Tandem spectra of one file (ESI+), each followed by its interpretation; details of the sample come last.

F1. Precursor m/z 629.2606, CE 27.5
629.2606; 999 precursor
579.2239; 597 C33H31N4O6+ (loss of CH6O2)
569.2401; 59 C32H33N4O6+ (loss of C2H4O2)
561.2087; 99
543.2043; 29
533.2193; 60
519.2046; 79 C31H27N4O4+
517.2252; 30 C32H29N4O3+
515.2074; 35
505.2245; 71
491.2101; 65
487.2140; 31
479.2037; 21
478.2048; 58
388.1651; 100 C23H22N3O3+
370.1568; 71
336.1238; 59 C20H18NO4+
319.1057; 45
291.1117; 21
277.0970; 30 C17H13N2O2+
243.1136; 91 C14H15N2O2+
233.1537; 35 C15H21O2+
189.1283; 20
174.0923; 29 C11H12NO+
167.1070; 35 C10H15O2+
147.0807; 20
145.1011; 25 C11H13+
107.0859; 27 C8H11+
Best ion formula, uncertain: C34H37N4O8+.

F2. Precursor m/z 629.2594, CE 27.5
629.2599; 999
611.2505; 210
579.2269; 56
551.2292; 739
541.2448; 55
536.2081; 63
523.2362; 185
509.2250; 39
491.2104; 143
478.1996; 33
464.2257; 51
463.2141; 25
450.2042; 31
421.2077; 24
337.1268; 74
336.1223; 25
Losses from the precursor: H2O to 611.2505. Candidate ion formulas, none certain: C34H37N4O8+ 0.11.

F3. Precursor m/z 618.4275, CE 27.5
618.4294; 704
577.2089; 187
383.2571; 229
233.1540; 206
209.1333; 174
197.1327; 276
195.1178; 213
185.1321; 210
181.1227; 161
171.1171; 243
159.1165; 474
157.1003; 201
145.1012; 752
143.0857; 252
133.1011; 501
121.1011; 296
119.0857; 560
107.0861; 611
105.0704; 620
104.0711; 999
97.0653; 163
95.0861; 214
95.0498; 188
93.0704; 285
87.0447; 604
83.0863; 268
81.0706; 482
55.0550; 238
Small ions: 171.1171 C13H15+, 159.1165 C12H15+, 145.1012 C11H13+, 143.0857 C11H11+, 133.1011 C10H13+, 121.1011 C9H13+, 119.0857 C9H11+, 107.0861 C8H11+, 105.0704 C8H9+, 104.0711 C4H10NO2+, 97.0653 C6H9O+, 95.0861 C7H11+, 95.0498 C6H7O+, 93.0704 C7H9+, 87.0447 C4H7O2+, 81.0706 C6H9+.

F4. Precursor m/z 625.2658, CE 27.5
625.2657; 999 precursor
607.2558; 409 C35H35N4O6+ (loss of H2O)
575.2264; 87
547.2339; 754 C33H31N4O4+ (loss of C2H6O3)
519.2403; 121
505.2236; 95
487.2141; 194
474.2060; 86
461.1942; 49
460.2316; 58
459.2196; 77 C30H27N4O+
446.2132; 47 C31H28NO2+
280.2634; 99
147.1168; 48 C11H15+
135.1170; 66 C10H15+
133.1013; 65 C10H13+
121.1016; 60 C9H13+
109.1016; 92 C8H13+
107.0860; 68 C8H11+
105.0706; 51 C8H9+
95.0862; 157 C7H11+
93.0704; 78 C7H9+
91.0546; 51 C7H7+
83.0862; 75 C6H11+
81.0706; 205 C6H9+
79.0549; 50 C6H7+
69.0707; 89 C5H9+
67.0552; 126 C5H7+
Ion C35H37N4O7+, likely [M+H]+ of C35H36N4O7; structure open.

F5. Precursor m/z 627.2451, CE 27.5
627.2454; 999 precursor
609.4489; 33
585.2336; 76 C32H33N4O7+ (loss of C2H2O)
583.2545; 67 C33H35N4O6+ (loss of CO2)
567.2240; 544 C32H31N4O6+ (loss of C2H4O2)
539.2271; 52
535.1971; 21
525.2161; 20
512.1706; 25 C30H26NO7+
510.1913; 25 C31H28NO6+
508.1767; 118 C31H26NO6+
507.2033; 212
498.1875; 54 C25H28N3O8+
495.2016; 71 C28H31O8+
494.1920; 137 C26H28N3O7+
492.1809; 34 C31H26NO5+
484.1763; 26 C29H26NO6+
481.1809; 79 C32H23N3O2+•
480.2156; 45
479.2122; 76
478.1617; 52 C25H24N3O7+
466.2029; 78 C30H28NO4+
465.1935; 27 C28H25N4O3+
452.1804; 28
109.1019; 22 C8H13+
95.0862; 25 C7H11+
81.0706; 29 C6H9+
67.0551; 22 C5H7+
Best ion formula, uncertain: C34H35N4O8+.
Candidates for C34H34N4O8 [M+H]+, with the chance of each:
- CC1=C(CCC(=O)O)c2cc3[nH]c(cc4nc(cc5cc(C)c(cc1n2)[nH]5)C(C)=C4CCC(=O)O)c(CC(=O)O)c3CCC(=O)O (21%)
- none of these (79%)

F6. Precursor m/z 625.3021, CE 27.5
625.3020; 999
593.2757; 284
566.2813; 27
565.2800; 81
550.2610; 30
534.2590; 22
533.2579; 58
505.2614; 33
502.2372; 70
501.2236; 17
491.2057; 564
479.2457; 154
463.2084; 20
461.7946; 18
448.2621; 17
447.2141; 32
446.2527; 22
Losses from the precursor: CH4O to 593.2757, C6H10O4 to 479.2457.

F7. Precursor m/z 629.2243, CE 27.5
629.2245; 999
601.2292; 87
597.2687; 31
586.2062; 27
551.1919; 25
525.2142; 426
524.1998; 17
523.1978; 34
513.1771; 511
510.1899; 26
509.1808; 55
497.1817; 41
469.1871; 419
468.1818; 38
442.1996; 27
Losses from the precursor: CO to 601.2292. Candidate ion formulas, none certain: C33H33N4O9+ 0.09.

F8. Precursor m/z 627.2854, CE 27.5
447.2222; 126 C21H35O10+
303.0762; 67
302.0741; 52
301.0692; 96
285.1695; 999 C15H25O5+
267.1585; 270
165.1274; 361 C11H17O+
147.1168; 715 C11H15+
123.1169; 230 C9H15+
121.1014; 153 C9H13+
119.0855; 107 C9H11+
107.0858; 54 C8H11+
105.0701; 127 C8H9+
99.0808; 50 C6H11O+
95.0860; 86 C7H11+
91.0547; 70 C7H7+
91.0397; 49 C3H7O3+
86.0970; 48
85.0290; 90 C4H5O2+
81.0706; 255 C6H9+
70.0659; 64
69.0706; 54 C5H9+
67.0550; 69 C5H7+
57.0343; 48 C3H5O+
Ion C27H47O16+, likely [M+H]+ of C27H46O16; structure open.

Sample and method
Source given for the study: Astragalus membranaceus
MS platform: Q Exactive
Dataset: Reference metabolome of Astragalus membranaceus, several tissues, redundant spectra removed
